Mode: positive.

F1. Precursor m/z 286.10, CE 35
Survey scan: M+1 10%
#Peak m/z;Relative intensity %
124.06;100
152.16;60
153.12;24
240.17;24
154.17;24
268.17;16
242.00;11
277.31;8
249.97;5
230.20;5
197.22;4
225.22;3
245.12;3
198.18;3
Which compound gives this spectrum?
Ion formula probably C11H16N3O6+. Another ion of the same compound would help confirm this. RT 706 s.

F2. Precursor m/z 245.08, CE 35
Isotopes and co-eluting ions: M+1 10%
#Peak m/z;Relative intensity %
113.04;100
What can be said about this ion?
Ion formula probably C9H13N2O6+. A better scan would help confirm this. RT 706 s.

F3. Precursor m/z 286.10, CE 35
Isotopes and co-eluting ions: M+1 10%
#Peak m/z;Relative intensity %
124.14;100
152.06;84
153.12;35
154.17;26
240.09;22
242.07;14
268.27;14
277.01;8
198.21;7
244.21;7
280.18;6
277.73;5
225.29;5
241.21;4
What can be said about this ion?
Ion formula probably C11H16N3O6+. Another ion of the same compound would help confirm this. RT 708 s.

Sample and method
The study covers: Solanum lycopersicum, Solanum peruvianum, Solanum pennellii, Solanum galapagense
Mass spectrometer: LTQ-FT (Thermo Fisher Scientific)
Sample metadata: tissue: fruit; cultivar: LA0716; organism: Solanum pennellii
Title: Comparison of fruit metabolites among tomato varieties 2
